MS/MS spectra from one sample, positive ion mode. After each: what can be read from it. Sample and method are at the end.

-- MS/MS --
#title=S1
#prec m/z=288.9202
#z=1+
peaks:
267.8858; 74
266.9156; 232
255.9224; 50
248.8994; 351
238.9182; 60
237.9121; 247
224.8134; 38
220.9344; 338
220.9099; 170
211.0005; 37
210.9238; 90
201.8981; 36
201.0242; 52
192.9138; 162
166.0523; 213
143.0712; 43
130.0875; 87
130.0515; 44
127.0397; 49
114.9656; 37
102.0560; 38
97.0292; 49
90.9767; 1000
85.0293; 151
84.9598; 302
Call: Likely inorganic or metal-containing ion. It comes off at 1.3 min.

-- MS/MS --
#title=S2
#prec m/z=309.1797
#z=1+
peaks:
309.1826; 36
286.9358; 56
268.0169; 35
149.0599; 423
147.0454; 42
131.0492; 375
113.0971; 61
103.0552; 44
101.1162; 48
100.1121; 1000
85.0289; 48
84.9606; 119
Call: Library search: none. Tentative formulas, best first: C16H25N2O4+ (56% of fragment height). Low-mass fragments fit 100.1121 C6H14N+. It comes off at 1.4 min.

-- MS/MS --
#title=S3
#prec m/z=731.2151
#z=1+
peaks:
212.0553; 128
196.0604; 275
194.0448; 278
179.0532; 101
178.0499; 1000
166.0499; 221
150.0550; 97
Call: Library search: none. Tentative formulas, best first: C31H43N2O14S2+ (97% of fragment height). It comes off at 2.0 min.

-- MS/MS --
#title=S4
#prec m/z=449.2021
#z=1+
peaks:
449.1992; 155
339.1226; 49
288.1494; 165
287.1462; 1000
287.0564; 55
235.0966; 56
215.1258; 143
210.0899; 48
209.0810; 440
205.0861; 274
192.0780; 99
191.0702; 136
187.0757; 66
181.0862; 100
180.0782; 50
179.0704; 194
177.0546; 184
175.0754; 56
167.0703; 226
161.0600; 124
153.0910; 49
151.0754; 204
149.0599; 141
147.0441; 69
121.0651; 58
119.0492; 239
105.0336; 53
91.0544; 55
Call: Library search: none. No confident formula. Low-mass fragments fit 121.0651 C8H9O+, 91.0544 C7H7+. It comes off at 2.1 min.

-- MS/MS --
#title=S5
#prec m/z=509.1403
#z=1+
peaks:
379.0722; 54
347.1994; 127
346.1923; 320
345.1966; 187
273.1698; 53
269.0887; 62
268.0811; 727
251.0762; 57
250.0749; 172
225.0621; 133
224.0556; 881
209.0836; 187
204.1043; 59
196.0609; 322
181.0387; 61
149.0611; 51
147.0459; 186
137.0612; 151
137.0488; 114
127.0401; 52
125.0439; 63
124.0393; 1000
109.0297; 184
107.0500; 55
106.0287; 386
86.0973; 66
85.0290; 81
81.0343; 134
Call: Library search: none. No confident formula. Low-mass fragments fit 107.0500 C7H7O+, 86.0973 C5H12N+, 85.0290 C4H5O2+, 81.0343 C5H5O+. It comes off at 2.5 min.

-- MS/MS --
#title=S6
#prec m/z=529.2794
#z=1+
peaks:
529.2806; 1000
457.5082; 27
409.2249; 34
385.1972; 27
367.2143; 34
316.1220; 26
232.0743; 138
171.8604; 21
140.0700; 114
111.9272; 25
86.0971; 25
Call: Ion C29H38N4NaO4+, likely [M+Na]+ of C29H38N4O4; structure open. This ion alone may not settle the call. It comes off at 2.6 min.
Peaks: 86.0971 C5H12N+; 140.0700 C7H10NO2+; 316.1220 C20H16N2O2+•; 385.1972 C19H28N3NaO4+•; 529.2806 precursor

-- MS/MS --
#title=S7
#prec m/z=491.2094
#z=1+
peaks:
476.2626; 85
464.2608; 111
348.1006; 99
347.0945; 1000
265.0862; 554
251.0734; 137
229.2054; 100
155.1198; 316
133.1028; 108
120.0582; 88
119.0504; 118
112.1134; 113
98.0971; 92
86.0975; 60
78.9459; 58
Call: [M+Na]+ of C20H36O12; a weak lead is Nonioside C, CCCCCCCC(=O)OC1OC(COC2OC(CO)C(O)C(O)C2O)C(O)C(O)C1O or something close to it. Likely class: Fatty Acyls. It comes off at 2.8 min.
Candidates for C20H36O12 [M+Na]+, with the chance of each: Nonioside C, CCCCCCCC(=O)OC1OC(COC2OC(CO)C(O)C(O)C2O)C(O)C(O)C1O (52%); CCCCCCCC(=O)OC1(C2(CO)OC(CO)C(O)C2O)OC(CO)C(O)C(O)C1O (4%); CCCCCCCC(=O)OC1OC(CO)C(OC2OC(CO)C(O)C(O)C2O)C(O)C1O (3%); other (41%)
Peaks: 251.0734 C7H16NaO8+; 265.0862 C17H13O3+; 347.0945 C12H20NaO10+

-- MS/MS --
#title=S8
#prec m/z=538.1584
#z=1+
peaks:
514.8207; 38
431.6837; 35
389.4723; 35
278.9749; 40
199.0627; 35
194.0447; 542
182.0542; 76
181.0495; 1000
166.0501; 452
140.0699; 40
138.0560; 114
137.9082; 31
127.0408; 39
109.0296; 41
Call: Ion C24H28NO13+, likely [M+H]+ of C24H27NO13; structure open. It comes off at 2.9 min.
Peaks: 138.0560 C7H8NO2+; 166.0501 C8H8NO3+; 181.0495 C9H9O4+; 194.0447 C9H8NO4+

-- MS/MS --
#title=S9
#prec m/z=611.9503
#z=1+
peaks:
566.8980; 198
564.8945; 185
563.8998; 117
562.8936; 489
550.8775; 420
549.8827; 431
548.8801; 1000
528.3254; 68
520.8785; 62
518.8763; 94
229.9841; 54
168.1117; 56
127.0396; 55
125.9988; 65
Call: Likely inorganic or metal-containing ion. It comes off at 3.4 min.

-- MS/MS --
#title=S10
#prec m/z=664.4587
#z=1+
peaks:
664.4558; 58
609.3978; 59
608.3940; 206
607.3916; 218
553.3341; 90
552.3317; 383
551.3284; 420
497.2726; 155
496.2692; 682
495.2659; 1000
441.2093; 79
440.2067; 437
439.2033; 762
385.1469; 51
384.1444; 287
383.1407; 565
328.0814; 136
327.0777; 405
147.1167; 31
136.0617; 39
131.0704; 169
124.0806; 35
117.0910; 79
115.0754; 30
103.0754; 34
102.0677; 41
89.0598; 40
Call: Likely Tris(2,4-di-tert-butylphenyl)phosphate, CC(C)(C)c1ccc(OP(=O)(Oc2ccc(C(C)(C)C)cc2C(C)(C)C)Oc2ccc(C(C)(C)C)cc2C(C)(C)C)c(C(C)(C)C)c1 (C42H63O4P, [M+H]+). Likely class: Organic phosphoric acids and derivatives. The selected precursor is its M+1 isotope peak. It comes off at 5.8 min.

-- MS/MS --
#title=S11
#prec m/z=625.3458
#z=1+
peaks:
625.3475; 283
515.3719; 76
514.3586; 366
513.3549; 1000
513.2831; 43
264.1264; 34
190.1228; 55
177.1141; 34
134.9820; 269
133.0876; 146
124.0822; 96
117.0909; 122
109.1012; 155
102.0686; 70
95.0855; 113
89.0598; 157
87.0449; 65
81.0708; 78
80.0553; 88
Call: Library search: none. No confident formula. Low-mass fragments fit 109.1012 C8H13+, 95.0855 C7H11+, 89.0598 C4H9O2+, 87.0449 C4H7O2+. Commonly read as 89.0598 (polyethylene glycol unit), though other structures fit. It comes off at 6.2 min.

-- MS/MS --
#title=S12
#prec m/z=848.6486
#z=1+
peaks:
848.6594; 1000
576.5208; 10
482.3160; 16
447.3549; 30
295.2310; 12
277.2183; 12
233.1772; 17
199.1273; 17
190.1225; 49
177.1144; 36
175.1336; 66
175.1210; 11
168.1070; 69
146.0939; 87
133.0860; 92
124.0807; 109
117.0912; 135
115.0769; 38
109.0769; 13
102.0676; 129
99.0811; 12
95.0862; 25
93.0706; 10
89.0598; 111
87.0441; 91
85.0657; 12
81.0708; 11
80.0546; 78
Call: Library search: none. No confident formula. Low-mass fragments fit 133.0860 C6H13O3+, 117.0912 C6H13O2+, 109.0769 C6H9N2+, 99.0811 C6H11O+, 95.0862 C7H11+, 93.0706 C7H9+, 89.0598 C4H9O2+, 87.0441 C4H7O2+, 85.0657 C5H9O+, 81.0708 C6H9+. Commonly read as 133.0860 (polyethylene glycol unit), 89.0598 (polyethylene glycol unit), though other structures fit. It comes off at 6.2 min.

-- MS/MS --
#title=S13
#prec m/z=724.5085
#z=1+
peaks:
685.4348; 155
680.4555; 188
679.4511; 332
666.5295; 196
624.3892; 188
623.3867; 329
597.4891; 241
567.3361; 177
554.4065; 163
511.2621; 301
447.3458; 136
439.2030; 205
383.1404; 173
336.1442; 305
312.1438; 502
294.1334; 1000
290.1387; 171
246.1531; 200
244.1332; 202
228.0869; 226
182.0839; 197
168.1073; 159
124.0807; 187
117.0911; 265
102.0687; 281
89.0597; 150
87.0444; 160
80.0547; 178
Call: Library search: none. No confident formula. Neutral losses: C2H7N to 679.4511. Low-mass fragments fit 117.0911 C6H13O2+, 89.0597 C4H9O2+, 87.0444 C4H7O2+. Commonly read as 89.0597 (polyethylene glycol unit), though other structures fit. It comes off at 6.5 min.

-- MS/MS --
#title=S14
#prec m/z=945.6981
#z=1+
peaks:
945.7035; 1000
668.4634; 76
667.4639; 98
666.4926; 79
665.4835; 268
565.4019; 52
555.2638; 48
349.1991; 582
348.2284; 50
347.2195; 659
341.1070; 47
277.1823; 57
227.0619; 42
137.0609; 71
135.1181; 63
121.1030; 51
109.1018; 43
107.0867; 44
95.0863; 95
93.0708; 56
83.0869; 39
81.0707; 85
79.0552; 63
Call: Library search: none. No confident formula. Low-mass fragments fit 109.1018 C8H13+, 95.0863 C7H11+, 93.0708 C7H9+, 81.0707 C6H9+. It comes off at 6.6 min.

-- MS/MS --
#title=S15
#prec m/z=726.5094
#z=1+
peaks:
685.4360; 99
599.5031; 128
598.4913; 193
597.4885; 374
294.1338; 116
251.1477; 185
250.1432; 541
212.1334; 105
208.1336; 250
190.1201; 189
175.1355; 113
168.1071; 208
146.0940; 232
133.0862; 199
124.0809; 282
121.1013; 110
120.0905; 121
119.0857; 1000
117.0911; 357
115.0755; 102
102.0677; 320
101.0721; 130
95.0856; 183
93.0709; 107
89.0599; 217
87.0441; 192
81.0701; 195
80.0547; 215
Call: Ion formula probably C38H74NNaO8P+. This ion alone may not settle the call. It comes off at 6.7 min.
Peaks: 81.0701 C6H9+; 87.0441 C4H7O2+; 95.0856 C7H11+; 115.0755 C6H11O2+; 117.0911 C6H13O2+; 119.0857 C9H11+; 121.1013 C9H13+; 146.0940 C8H13NNa+; 175.1355 C12H17N+•; 190.1201 C10H17NNaO+; 208.1336 C12H18NO2+; 250.1432 C14H20NO3+; 294.1338 C15H20NO5+; 598.4913 C33H70NNaO4P+; 599.5031 C37H68NaO4+

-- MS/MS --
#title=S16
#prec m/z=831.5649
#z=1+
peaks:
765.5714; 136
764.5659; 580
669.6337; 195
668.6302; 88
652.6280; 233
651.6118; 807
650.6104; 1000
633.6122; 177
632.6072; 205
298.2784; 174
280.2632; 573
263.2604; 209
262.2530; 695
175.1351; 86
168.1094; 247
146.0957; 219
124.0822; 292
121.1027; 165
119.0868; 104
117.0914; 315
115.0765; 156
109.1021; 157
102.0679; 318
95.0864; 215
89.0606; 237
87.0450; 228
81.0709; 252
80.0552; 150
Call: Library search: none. No confident formula. Low-mass fragments fit 146.0957 C10H12N+, 117.0914 C6H13O2+, 95.0864 C7H11+, 89.0606 C4H9O2+. Commonly read as 89.0606 (polyethylene glycol unit), though other structures fit. It comes off at 6.7 min.

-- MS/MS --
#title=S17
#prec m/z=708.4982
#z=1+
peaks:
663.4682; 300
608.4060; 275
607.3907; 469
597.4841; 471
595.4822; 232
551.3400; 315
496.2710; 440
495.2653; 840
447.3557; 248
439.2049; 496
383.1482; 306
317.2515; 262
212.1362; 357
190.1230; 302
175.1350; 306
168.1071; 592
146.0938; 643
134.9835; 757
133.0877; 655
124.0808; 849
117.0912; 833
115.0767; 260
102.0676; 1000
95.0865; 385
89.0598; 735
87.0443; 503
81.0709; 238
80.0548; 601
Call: Ion formula probably C40H71NO7P+. This ion alone may not settle the call. It comes off at 6.7 min.
Peaks: 81.0709 C6H9+; 87.0443 C4H7O2+; 95.0865 C7H11+; 117.0912 C6H13O2+; 134.9835 C3H4O4P+; 175.1350 C12H17N+•; 190.1230 C12H16NO+; 551.3400 C30H50NO6P+•; 608.4060 C34H59NO6P+

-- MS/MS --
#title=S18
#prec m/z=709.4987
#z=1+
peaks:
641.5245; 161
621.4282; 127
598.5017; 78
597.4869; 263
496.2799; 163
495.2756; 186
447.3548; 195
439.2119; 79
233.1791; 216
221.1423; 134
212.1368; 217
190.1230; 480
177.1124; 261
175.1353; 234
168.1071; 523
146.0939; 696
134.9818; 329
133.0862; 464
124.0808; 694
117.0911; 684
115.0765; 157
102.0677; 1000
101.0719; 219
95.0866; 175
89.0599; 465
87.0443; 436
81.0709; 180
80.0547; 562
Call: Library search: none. No confident formula. Low-mass fragments fit 133.0862 C6H13O3+, 117.0911 C6H13O2+, 89.0599 C4H9O2+, 87.0443 C4H7O2+. Commonly read as 133.0862 (polyethylene glycol unit), 89.0599 (polyethylene glycol unit), though other structures fit. It comes off at 6.9 min.

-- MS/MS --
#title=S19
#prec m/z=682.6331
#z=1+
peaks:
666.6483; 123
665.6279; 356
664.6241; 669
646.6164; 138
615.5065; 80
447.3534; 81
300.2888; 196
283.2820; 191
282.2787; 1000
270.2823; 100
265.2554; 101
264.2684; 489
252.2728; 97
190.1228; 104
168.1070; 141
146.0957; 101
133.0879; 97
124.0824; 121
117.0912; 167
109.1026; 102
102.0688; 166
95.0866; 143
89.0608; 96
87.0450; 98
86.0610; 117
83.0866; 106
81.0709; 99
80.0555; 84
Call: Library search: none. Tentative formulas, best first: C42H84NO5+ (49% of fragment height). The first would be C42H83NO5 as [M+H]+. If C42H84NO5+: main product ions: 664.6241 C42H82NO4+, 646.6164 C42H80NO3+, 300.2888 C18H38NO2+, 282.2787 C18H36NO+, 264.2684 C18H34N+, 190.1228 C12H16NO+, 146.0957 C10H12N+, 117.0912 C6H13O2+, 87.0450 C4H7O2+, 86.0610 C4H8NO+, 83.0866 C6H11+, 81.0709 C6H9+. Neutral losses: H2O to 664.6241. It comes off at 6.9 min.

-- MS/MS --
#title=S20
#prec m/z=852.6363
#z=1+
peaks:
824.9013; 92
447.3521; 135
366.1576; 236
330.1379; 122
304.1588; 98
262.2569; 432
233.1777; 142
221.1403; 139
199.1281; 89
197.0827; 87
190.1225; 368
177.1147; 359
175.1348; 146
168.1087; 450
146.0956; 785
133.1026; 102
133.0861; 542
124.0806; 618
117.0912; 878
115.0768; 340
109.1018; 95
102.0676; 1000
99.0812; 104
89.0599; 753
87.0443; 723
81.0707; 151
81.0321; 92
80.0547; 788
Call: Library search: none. No confident formula. Low-mass fragments fit 133.0861 C6H13O3+, 117.0912 C6H13O2+, 109.1018 C8H13+, 99.0812 C6H11O+, 89.0599 C4H9O2+, 87.0443 C4H7O2+, 81.0707 C6H9+. Commonly read as 133.0861 (polyethylene glycol unit), 89.0599 (polyethylene glycol unit), though other structures fit. It comes off at 7.0 min.

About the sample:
Source: Zea mays with Bacillus subtilis
MS platform: Q-Exactive
Preparation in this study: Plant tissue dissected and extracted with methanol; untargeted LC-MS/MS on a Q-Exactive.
Run details: treatment: Bacillus subtilis inoculation; extract: methanol; material: corn plant tissue
Project: Corn-Bacillus Interaction V
Keywords: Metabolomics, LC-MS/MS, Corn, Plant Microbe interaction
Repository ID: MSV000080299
